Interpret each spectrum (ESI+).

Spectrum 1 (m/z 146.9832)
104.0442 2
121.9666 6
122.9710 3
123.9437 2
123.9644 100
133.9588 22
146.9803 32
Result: Likely inorganic or metal-containing ion. RT = 606 s

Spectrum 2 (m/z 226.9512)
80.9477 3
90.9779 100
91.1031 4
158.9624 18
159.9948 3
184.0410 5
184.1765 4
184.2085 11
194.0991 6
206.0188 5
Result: Probably not a sample metabolite as such: salt cluster ion, C3H3O6Na4+. RT = 613 s

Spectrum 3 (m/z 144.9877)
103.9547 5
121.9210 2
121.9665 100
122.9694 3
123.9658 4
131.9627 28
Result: Likely inorganic or metal-containing ion. RT = 607 s

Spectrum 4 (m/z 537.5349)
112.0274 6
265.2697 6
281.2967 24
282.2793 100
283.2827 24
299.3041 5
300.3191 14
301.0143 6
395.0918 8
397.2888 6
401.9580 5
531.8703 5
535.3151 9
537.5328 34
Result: Ion C34H69N2O2+, likely [M+H]+ of C34H68N2O2; structure open. RT = 629 s.
Peak assignments: m/z 282.2793 C18H36NO+; m/z 299.3041 C18H39N2O+; m/z 537.5328 precursor
Chance of each structure for C34H68N2O2 [M+H]+: N-[2-(hexadecanoylamino)ethyl]hexadecanamide, CCCCCCCCCCCCCCCC(=O)NCCNC(=O)CCCCCCCCCCCCCCC: 0.31; 2-hexyl-N-[2-(2-hexyldecanoylamino)ethyl]decanamide, CCCCCCCCC(CCCCCC)C(=O)NCCNC(=O)C(CCCCCC)CCCCCCCC: 0.05; other: 0.64

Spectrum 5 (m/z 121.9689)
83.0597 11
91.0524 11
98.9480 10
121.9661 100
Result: Likely inorganic or metal-containing ion. This scan alone may not settle the call. RT = 604 s

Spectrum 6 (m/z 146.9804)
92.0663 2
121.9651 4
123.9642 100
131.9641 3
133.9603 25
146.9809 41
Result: Likely inorganic or metal-containing ion. RT = 625 s

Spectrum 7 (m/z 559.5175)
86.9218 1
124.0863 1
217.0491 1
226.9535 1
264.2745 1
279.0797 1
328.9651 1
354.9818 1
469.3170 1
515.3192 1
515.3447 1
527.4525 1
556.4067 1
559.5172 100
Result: The ion is C34H68N2NaO2+. This ion alone may not settle the call. RT = 630 s

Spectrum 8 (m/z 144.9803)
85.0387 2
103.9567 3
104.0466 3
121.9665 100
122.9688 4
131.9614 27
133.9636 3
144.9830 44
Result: Likely inorganic or metal-containing ion. RT = 591 s

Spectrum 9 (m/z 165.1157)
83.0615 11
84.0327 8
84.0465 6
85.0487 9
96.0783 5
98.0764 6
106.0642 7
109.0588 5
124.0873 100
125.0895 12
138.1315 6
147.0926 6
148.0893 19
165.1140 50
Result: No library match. Formula: undetermined. Precursor loses NH3 to 148.0893. Small ions: 106.0642 C7H8N+. RT = 626 s

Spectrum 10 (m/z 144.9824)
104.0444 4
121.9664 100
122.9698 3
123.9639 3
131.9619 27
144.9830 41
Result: Likely inorganic or metal-containing ion. RT = 604 s

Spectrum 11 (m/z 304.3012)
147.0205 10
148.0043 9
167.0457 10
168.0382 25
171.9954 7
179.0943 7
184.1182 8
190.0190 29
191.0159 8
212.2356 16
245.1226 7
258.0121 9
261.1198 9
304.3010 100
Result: The ion is C21H38N+. This scan alone may not settle the call. RT = 621 s

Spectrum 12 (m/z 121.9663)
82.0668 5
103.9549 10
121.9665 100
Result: Likely inorganic or metal-containing ion. RT = 611 s

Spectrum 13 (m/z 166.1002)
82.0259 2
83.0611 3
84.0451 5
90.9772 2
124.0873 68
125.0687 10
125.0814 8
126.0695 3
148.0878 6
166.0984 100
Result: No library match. Formula: undetermined. Small ions: 84.0451 C4H6NO+. RT = 627 s

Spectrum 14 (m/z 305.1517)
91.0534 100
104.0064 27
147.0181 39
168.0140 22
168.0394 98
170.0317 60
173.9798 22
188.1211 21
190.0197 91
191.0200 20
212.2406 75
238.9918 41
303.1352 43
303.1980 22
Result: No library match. Formula: undetermined. Small ions: 91.0534 C7H7+. RT = 628 s

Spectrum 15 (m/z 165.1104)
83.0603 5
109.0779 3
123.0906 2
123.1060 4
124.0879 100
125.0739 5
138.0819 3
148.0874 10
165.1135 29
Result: Best ion formula, uncertain: C6H14N4Na+. This scan alone may not settle the call. RT = 621 s

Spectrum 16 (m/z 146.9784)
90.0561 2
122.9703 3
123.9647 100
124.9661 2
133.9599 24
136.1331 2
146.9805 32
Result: Likely inorganic or metal-containing ion. RT = 618 s

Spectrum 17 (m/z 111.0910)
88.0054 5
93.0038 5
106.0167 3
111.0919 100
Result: Best ion formula, uncertain: C6H11N2+. This scan alone may not settle the call. RT = 593 s

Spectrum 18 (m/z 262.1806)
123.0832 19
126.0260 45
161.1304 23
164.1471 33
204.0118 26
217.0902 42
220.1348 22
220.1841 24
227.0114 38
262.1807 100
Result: Best ion formula, uncertain: C16H24NO2+. RT = 592 s

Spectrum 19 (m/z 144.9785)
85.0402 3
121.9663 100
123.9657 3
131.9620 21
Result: Likely inorganic or metal-containing ion. RT = 624 s

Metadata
Organism: Homo sapiens
MS platform: maXis impact HD
Material: stool (fecal swab)
Method: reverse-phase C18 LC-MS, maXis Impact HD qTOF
Extract: 90% ethanol-water
Study: American Gut Phase 1 - Metabolomics
Tags: human, stool, fecal, metabolome
